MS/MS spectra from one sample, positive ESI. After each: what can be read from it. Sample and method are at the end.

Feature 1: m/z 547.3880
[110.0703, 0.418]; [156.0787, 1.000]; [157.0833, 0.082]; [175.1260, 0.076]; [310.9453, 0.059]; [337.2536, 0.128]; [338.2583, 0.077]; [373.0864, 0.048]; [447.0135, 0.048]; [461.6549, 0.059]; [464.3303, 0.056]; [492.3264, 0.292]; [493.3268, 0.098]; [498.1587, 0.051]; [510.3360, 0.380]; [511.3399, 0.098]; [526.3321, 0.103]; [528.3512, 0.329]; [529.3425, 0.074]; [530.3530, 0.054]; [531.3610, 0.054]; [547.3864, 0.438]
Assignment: Tentative composition C30H51N4O5+. Likely class: Steroids and steroid derivatives. This scan alone may not settle the call. RT = 3.7 min.
Peak assignments: 110.0703 C5H8N3+ | 156.0787 C6H10N3O2+ | 464.3303 C29H42N3O2+ loss of CH9NO3 | 531.3610 C29H47N4O5+ loss of CH4 | 547.3864 precursor

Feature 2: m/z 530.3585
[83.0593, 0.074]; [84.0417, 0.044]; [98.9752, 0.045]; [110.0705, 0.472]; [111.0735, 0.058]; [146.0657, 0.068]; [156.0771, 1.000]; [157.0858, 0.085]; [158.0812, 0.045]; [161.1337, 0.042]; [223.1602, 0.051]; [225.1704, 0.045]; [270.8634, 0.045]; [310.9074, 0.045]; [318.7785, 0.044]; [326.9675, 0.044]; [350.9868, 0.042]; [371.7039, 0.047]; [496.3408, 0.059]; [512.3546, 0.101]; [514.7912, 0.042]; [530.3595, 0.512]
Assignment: C30H48N3O5+; most likely C30H47N3O5 as [M+H]+. No structure assigned. RT = 3.4 min.
Peak assignments: 83.0593 C4H7N2+ | 110.0705 C5H8N3+ | 156.0771 C6H10N3O2+ | 157.0858 C8H13O3+ | 161.1337 C12H17+ | 512.3546 C30H46N3O4+ loss of H2O | 530.3595 precursor

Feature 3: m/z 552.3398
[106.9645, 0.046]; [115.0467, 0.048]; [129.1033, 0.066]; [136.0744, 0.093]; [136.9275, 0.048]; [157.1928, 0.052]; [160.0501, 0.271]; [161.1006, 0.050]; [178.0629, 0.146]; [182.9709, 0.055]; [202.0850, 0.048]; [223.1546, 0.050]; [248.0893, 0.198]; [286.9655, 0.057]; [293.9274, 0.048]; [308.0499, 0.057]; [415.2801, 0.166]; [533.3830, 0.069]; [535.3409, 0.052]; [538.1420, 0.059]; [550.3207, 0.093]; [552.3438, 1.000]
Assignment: Likely His-CDCA, CC(CCC(=O)NC(Cc1cnc[nH]1)C(=O)O)C1CCC2C3C(O)CC4CC(O)CCC4(C)C3CCC12C or a close isomer (C30H47N3O5, [M+Na]+). Likely class: Steroids and steroid derivatives. This scan alone may not settle the call. RT = 3.6 min.
Peak assignments: 115.0467 C2H8N2NaO2+ | 129.1033 C6H13N2O+ | 136.0744 C6H11NNaO+ | 223.1546 C10H23O5+ | 248.0893 C11H15NNaO4+ | 552.3438 precursor

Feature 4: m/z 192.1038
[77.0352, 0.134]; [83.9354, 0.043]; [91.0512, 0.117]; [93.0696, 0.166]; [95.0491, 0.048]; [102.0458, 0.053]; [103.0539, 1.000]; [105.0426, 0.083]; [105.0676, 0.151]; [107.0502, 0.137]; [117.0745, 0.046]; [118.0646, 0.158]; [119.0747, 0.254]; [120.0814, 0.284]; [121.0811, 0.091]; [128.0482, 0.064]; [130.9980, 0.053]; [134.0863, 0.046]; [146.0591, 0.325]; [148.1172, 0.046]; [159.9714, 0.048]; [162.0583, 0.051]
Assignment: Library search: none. Ranked ion formulas (unconfirmed): C11H14NO2+ (58% of fragment height). The first would be C11H13NO2 as [M+H]+. If C11H14NO2+: fragments: 146.0591 C9H8NO+, 120.0814 C8H10N+, 118.0646 C8H8N+, 107.0502 C7H7O+, 103.0539 C8H7+, 95.0491 C6H7O+, 93.0696 C7H9+. RT = 3.7 min

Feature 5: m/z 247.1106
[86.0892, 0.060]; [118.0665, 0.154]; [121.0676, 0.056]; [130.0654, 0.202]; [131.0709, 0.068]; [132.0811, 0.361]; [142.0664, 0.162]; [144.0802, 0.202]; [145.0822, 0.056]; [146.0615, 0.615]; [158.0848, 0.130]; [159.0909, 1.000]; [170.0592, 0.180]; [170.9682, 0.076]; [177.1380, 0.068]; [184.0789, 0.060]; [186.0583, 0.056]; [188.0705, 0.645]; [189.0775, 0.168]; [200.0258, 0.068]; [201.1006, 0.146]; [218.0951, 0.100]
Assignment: Likely N-Acetyltryptophan, CC(=O)NC(Cc1c[nH]c2ccccc12)C(=O)O (C13H14N2O3, [M+H]+). RT = 3.0 min.
Peak assignments: 118.0665 C8H8N+ loss of C5H7NO3 | 130.0654 C9H8N+ indolylmethyl (quinolinium) | 132.0811 C9H10N+ loss of C4H5NO3 | 142.0664 C10H8N+ loss of C3H7NO3 | 144.0802 C10H10N+ loss of C3H5NO3 | 146.0615 C9H8NO+ loss of C4H7NO2 | 159.0909 C10H11N2+ tryptophan immonium | 170.0592 C11H8NO+ loss of C2H7NO2 | 188.0705 C11H10NO2+ loss of C2H5NO
Chance of each structure for C13H14N2O3 [M+H]+: N-Acetyltryptophan, CC(=O)NC(Cc1c[nH]c2ccccc12)C(=O)O (0.84) | other (0.16)

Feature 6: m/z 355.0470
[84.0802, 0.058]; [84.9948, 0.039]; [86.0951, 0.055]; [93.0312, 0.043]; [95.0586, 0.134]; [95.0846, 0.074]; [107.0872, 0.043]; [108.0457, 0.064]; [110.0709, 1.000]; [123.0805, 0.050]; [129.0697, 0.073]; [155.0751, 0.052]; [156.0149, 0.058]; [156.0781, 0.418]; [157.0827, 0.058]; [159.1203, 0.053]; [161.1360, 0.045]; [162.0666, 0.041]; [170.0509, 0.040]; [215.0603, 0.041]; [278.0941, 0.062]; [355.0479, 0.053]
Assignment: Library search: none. No formula scored well. Small ions: 86.0951 C5H12N+, 84.0802 C5H10N+. RT = 3.6 min

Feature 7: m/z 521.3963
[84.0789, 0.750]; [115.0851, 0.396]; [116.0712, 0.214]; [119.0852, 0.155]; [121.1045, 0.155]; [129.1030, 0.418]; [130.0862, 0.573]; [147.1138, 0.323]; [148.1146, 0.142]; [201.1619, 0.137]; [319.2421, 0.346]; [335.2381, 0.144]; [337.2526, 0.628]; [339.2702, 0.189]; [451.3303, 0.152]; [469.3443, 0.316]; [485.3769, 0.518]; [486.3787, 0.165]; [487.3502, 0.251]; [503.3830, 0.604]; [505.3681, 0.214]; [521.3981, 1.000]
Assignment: Ion formula C30H53N2O5+; adduct and structure open. Likely class: Steroids and steroid derivatives. RT = 3.7 min.
Peak assignments: 116.0712 C5H10NO2+ | 119.0852 C9H11+ | 129.1030 C6H13N2O+ | 130.0862 C6H12NO2+ | 147.1138 C6H15N2O2+ | 201.1619 C10H21N2O2+ | 319.2421 C19H31N2O2+ | 335.2381 C19H31N2O3+ loss of C11H22O2 | 337.2526 C19H33N2O3+ loss of C11H20O2 | 451.3303 C29H43N2O2+ loss of CH10O3 | 469.3443 C29H45N2O3+ loss of CH8O2 | 485.3769 C30H49N2O3+ loss of 2 H2O | 487.3502 C29H47N2O4+ loss of CH6O | 503.3830 C30H51N2O4+ loss of H2O | 505.3681 C29H49N2O5+ loss of CH4 | 521.3981 precursor

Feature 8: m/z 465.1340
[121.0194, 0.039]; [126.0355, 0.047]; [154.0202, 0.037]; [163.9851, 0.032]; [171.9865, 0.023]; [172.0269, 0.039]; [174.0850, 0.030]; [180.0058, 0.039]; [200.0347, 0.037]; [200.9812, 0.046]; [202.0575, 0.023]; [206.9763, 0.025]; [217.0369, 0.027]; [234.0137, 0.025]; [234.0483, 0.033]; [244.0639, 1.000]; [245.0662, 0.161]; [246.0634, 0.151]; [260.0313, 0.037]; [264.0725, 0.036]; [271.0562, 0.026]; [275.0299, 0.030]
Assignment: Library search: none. Ranked ion formulas (unconfirmed): C21H25N2O8S+ (100% of fragment height). RT = 3.1 min

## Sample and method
Mass spectrometer: maXis
This injection: run type: standard; method: maXis Q-ToF LC-MS/MS; material: synthetic conjugated bile acid mixture (bile acids CA, CDCA, DCA, HDCA, UDCA, muricholic acids with amino acids)
Dataset: Synthetic Conjugated Bile Acid Mixtures qtof
